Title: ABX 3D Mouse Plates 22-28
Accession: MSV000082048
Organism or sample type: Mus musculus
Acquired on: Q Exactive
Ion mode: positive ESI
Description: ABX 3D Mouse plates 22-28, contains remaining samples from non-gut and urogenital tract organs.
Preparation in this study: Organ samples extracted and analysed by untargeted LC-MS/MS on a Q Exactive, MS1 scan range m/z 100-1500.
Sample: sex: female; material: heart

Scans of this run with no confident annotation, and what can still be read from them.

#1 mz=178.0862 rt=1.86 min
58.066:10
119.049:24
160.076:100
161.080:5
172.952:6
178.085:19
Likely 5-Hydroxytryptophol, OCCc1c[nH]c2ccc(O)cc12 (C10H11NO2, [M+H]+).
Candidates for C10H11NO2 [M+H]+, with the chance of each: 5-Hydroxytryptophol, OCCc1c[nH]c2ccc(O)cc12, p=0.74; not listed, p=0.26
Fragment ions: m/z 58.066 C3H8N+; m/z 119.049 C8H7O+ (loss of C2H5NO); m/z 160.076 C10H10NO+ (loss of H2O); m/z 178.085 C10H12NO2+ precursor

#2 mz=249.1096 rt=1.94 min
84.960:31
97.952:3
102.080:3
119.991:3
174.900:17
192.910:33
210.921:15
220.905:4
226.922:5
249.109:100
Likely inorganic or metal-containing ion.

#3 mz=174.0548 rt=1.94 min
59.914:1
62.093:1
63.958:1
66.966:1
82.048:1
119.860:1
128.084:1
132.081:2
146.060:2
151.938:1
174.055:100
Ion formula probably C10H8NO2+.

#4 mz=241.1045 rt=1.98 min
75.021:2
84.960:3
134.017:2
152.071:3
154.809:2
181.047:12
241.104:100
Ion formula probably C10H18NaO5+. This scan alone may not settle the call.
Fragment ions: m/z 181.047 C7H10NaO4+ (loss of C3H8O); m/z 241.104 C10H18NaO5+ precursor

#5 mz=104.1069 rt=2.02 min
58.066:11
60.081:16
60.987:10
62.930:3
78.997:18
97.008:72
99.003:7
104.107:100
Composition C5H14NO+; not identified further.

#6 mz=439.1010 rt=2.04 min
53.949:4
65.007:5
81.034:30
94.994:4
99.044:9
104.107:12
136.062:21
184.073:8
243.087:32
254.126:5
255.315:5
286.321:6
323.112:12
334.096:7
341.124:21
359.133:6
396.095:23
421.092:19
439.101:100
Likely formula C17H19N4O8P ([M+H]+, ion C17H20N4O8P+). Class: Pteridines and derivatives.
Candidates, with the chance of each: Cc1cc2nc3c(O)nc(=O)nc-3n(CC(O)C(O)C3COP(=O)(O)O3)c2cc1C as [M+H]+, p=0.16; flavin mononucleotide, Cc1cc2nc3c(O)nc(=O)nc-3n(CC(O)C(O)C(O)COP(=O)(O)O)c2cc1C as [M+H-H2O]+, p=0.04; not listed, p=0.80
Fragment ions: m/z 81.034 C5H5O+; m/z 99.044 C5H7O2+; m/z 104.107 C5H14NO+; m/z 243.087 C12H11N4O2+; m/z 334.096 C15H17N3O4P+; m/z 341.124 C17H17N4O4+ (loss of H3PO4); m/z 396.095 C16H19N3O7P+ (loss of HNCO); m/z 421.092 C17H18N4O7P+ (loss of H2O); m/z 439.101 C17H20N4O8P+ precursor

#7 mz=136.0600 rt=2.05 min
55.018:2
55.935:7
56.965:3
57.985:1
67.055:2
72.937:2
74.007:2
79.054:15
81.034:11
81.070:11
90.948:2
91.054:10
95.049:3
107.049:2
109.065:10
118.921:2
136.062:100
Fragments with one fitting formula: 67.055 C5H7+.

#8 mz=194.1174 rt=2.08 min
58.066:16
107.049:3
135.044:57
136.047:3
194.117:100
Tentatively (4-carboxyphenyl)methyl-trimethylazanium, C[N+](C)(C)Cc1ccc(C(=O)O)cc1 (C11H16NO2, [M]+).
Candidates for C11H16NO2 [M]+, with the chance of each: (4-carboxyphenyl)methyl-trimethylazanium, C[N+](C)(C)Cc1ccc(C(=O)O)cc1, p=0.58; (3-carboxyphenyl)methyl-trimethylazanium, C[N+](C)(C)Cc1cccc(C(=O)O)c1, p=0.06; not listed, p=0.36
Fragment ions: m/z 58.066 C3H8N+; m/z 107.049 C7H7O+ (loss of C4H9NO); m/z 135.044 C8H7O2+ (loss of C3H9N); m/z 194.117 C11H16NO2+ precursor

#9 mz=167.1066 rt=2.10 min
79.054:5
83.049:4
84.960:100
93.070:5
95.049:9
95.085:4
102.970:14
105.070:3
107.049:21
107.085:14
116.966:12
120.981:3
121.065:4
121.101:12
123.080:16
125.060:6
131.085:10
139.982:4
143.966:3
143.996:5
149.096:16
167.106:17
Composition C10H15O2+; not identified further.

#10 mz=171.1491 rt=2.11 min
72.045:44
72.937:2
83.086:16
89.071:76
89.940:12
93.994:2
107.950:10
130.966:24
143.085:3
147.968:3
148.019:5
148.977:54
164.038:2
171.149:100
Tentatively 3-Cyclohexyl-1,1-dimethylurea, CN(C)C(=O)NC1CCCCC1 (C9H18N2O, [M+H]+).
Candidates for C9H18N2O [M+H]+, with the chance of each: 3-Cyclohexyl-1,1-dimethylurea, CN(C)C(=O)NC1CCCCC1, p=0.59; not listed, p=0.41
Fragment ions: m/z 72.045 C3H6NO+ (loss of C6H13N); m/z 83.086 C6H11+ (loss of C3H8N2O); m/z 89.071 C3H9N2O+ (loss of C6H10); m/z 171.149 C9H19N2O+ precursor

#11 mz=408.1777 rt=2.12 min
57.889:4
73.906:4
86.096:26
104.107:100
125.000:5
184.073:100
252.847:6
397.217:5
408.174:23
Fragments with one fitting formula: 104.107 C5H14NO+, 86.096 C5H12N+. Formula candidates: C22H27NNaO5+ (score 0.18, explains 76%).

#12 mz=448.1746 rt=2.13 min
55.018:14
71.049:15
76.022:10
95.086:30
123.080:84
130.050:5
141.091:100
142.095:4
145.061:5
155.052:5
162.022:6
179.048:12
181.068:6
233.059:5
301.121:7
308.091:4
Ion formula probably C18H30N3O8S+.
Fragment ions: m/z 55.018 C3H3O+; m/z 71.049 C4H7O+; m/z 76.022 C2H6NS+; m/z 95.086 C7H11+; m/z 123.080 C8H11O+; m/z 130.050 C5H8NO3+; m/z 141.091 C8H13O2+; m/z 145.061 C5H9N2O3+; m/z 155.052 C8H11OS+; m/z 162.022 C5H8NO3S+; m/z 181.068 C10H13OS+; m/z 301.121 C13H21N2O4S+; m/z 308.091 C10H18N3O6S+

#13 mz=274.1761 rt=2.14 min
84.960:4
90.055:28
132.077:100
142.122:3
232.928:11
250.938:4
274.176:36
Formula candidates: C12H24N3O4+ (score 0.66, explains 65%). The first would be C12H23N3O4 as [M+H]+. Assuming C12H24N3O4+: assigned ions: 132.077 C4H10N3O2+, 90.055 C3H8NO2+.

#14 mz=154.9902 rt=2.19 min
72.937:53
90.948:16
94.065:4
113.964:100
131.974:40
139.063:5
Likely inorganic or metal-containing ion.

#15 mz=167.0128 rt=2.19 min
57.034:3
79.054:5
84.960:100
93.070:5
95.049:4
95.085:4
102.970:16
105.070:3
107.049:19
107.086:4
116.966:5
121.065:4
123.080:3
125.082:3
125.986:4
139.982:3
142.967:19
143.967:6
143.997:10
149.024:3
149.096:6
Reads as calcium adduct ion (CaC5H7N2O2+). This scan alone may not settle the call.

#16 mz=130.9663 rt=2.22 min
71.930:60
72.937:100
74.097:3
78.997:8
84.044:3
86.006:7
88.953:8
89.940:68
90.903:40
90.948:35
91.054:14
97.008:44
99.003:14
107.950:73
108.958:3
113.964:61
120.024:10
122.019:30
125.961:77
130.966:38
Reads as iron adduct ion (FeC2H5NO2+).

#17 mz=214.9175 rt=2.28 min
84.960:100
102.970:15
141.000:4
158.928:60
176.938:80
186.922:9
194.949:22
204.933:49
Likely inorganic or metal-containing ion.

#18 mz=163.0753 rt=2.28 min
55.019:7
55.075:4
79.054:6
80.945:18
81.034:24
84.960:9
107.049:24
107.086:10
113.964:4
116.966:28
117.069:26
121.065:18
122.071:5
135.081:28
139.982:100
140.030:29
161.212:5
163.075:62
Composition C10H11O2+; not identified further. This scan alone may not settle the call.

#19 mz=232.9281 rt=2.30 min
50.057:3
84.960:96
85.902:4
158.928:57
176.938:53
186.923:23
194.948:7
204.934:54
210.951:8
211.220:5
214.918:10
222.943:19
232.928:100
Likely inorganic or metal-containing ion.
